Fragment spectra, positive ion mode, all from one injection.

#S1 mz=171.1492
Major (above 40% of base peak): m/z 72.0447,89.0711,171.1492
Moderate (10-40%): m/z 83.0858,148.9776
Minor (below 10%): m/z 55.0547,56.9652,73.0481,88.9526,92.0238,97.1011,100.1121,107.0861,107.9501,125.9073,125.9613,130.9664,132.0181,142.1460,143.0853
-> Likely formula C9H18N2O ([M+H]+, ion C9H19N2O+). Estimated probability 0.88. Eluted at 3.3 min.
Structure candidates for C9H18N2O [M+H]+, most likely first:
  3-Cyclohexyl-1,1-dimethylurea, CN(C)C(=O)NC1CCCCC1 (0.27)
  not listed (0.73)
Peaks:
  55.0547 C4H7+
  72.0447 C3H6NO+ (loss of C6H13N)
  83.0858 C6H11+ (loss of C3H8N2O)
  89.0711 C3H9N2O+ (loss of C6H10)
  97.1011 C7H13+ (loss of C2H6N2O)
  100.1121 C6H14N+ (loss of C3H5NO)
  171.1492 C9H19N2O+ (precursor)

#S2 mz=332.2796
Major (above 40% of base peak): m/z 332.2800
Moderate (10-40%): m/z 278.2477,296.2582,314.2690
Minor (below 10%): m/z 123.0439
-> Likely formula C18H37NO4 ([M+H]+, ion C18H38NO4+). Estimated probability 0.70. Eluted at 3.3 min.
Structure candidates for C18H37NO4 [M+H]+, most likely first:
  CCCCCCCCCCCCC(O)C1NC(CO)C(O)C1O (0.37)
  batzellaside A, CCCCCCCCCCC(O)CC1CC(O)C(O)C(CO)N1 (0.07)
  Simplifungin, CCCCCCC(O)CCCCCCCCC(O)C(N)C(=O)O (0.05)
  not listed (0.51)
Peaks:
  123.0439 C7H7O2+
  278.2477 C18H32NO+ (loss of 3 H2O)
  296.2582 C18H34NO2+ (loss of 2 H2O)
  314.2690 C18H36NO3+ (loss of H2O)
  332.2800 C18H38NO4+ (precursor)

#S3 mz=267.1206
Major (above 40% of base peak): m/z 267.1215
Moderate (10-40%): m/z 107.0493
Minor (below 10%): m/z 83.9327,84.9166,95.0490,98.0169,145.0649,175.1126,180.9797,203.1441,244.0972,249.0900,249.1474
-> Best ion formula, uncertain: C12H20NaO5+. This ion alone may not settle the call. Eluted at 3.3 min.

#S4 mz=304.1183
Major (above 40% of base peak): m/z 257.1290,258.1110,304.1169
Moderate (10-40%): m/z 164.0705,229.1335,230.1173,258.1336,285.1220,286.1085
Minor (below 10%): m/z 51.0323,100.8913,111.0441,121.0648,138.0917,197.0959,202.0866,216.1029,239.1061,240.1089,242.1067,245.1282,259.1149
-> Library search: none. No confident formula. Precursor loses H2O to 286.1085, C2H2O3 to 230.1173. Low-mass fragments fit 138.0917 C8H12NO+, 121.0648 C8H9O+, 111.0441 C6H7O2+. Eluted at 3.3 min.

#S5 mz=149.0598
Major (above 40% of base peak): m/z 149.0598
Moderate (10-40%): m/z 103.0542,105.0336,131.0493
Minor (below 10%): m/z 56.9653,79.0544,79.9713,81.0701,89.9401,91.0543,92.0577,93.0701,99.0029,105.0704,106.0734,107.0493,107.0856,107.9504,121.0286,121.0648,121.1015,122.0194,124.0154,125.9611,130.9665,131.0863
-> Likely formula C9H8O2 ([M+H]+, ion C9H9O2+). Estimated probability 0.90. Eluted at 3.3 min.
Structure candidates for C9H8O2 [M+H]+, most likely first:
  spiro[4.4]nona-2,7-diene-4,9-dione, O=C1C=CCC12CC=CC2=O (0.09)
  6,8a-dihydrochromen-4-one, O=C1C=COC2C=CCC=C12 (0.08)
  not listed (0.83)
Peaks:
  79.0544 C6H7+ (loss of C3H2O2)
  91.0543 C7H7+ (loss of C2H2O2)
  93.0701 C7H9+ (loss of C2O2)
  103.0542 C8H7+ (loss of CH2O2)
  105.0336 C7H5O+ (loss of C2H4O)
  105.0704 C8H9+ (loss of CO2)
  107.0493 C7H7O+ (loss of C2H2O)
  121.0286 C7H5O2+ (loss of C2H4)
  121.0648 C8H9O+ (loss of CO)
  131.0493 C9H7O+ (loss of H2O)
  149.0598 C9H9O2+ (precursor)

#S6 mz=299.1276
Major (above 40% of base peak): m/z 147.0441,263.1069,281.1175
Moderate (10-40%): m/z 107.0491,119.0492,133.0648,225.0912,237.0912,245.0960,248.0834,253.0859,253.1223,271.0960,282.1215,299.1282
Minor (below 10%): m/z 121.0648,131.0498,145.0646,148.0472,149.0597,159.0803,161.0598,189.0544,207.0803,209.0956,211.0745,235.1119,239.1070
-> Likely Enterolactone, O=C1OCC(Cc2cccc(O)c2)C1Cc1cccc(O)c1 (C18H18O4, [M+H]+). Estimated probability 0.74. Eluted at 3.4 min.
Structure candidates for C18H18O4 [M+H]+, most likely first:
  Enterolactone, O=C1OCC(Cc2cccc(O)c2)C1Cc1cccc(O)c1 (0.74)
  not listed (0.26)
Peaks:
  107.0491 C7H7O+
  119.0492 C8H7O+
  121.0648 C8H9O+
  133.0648 C9H9O+
  147.0441 C9H7O2+
  149.0597 C9H9O2+
  159.0803 C11H11O+
  161.0598 C10H9O2+
  189.0544 C11H9O3+
  207.0803 C15H11O+ (loss of C3H8O3)
  225.0912 C15H13O2+ (loss of C3H6O2)
  235.1119 C17H15O+ (loss of CH2O2 + H2O)
  237.0912 C16H13O2+ (loss of C2H6O2)
  245.0960 C18H13O+ (loss of 3 H2O)
  248.0834 C17H12O2+•
  253.0859 C16H13O3+ (loss of C2H6O)
  253.1223 C17H17O2+ (loss of CH2O2)
  263.1069 C18H15O2+ (loss of 2 H2O)
  271.0960 C16H15O4+ (loss of C2H4)
  281.1175 C18H17O3+ (loss of H2O)
  299.1282 C18H19O4+ (precursor)

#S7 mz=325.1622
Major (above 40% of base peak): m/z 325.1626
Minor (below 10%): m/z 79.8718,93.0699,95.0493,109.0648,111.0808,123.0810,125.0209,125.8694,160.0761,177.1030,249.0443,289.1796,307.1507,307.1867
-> Best ion formula, uncertain: C15H26NaO6+. This scan alone may not settle the call. Eluted at 3.4 min.

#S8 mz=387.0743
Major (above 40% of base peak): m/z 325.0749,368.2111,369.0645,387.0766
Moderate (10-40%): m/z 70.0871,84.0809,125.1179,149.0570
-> Best ion formula, uncertain: C19H16ClN2O5+. Estimated probability 0.51. Eluted at 3.4 min.
Structure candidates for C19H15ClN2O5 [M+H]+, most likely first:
  COc1ccc(OC)c(N2C(=O)C3ON=C(c4ccccc4Cl)C3C2=O)c1 (0.30)
  not listed (0.70)
Peaks:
  84.0809 C5H10N+
  325.0749 C18H14ClN2O2+ (loss of CH2O3)
  369.0645 C19H14ClN2O4+ (loss of H2O)
  387.0766 C19H16ClN2O5+ (precursor)

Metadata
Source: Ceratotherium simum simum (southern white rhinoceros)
MS platform: Q Exactive
This injection: latitude and longitude as deposited: 32.88 N, 117.23 W; method: C18 reverse phase, positive ESI, Q Exactive; sex: female; extract: methanol-water (1:1); material: feces; setting: zoo; health: healthy
Title: SD Zoo - Rhino fecal samples 2019
Tags: Rhino, fecal
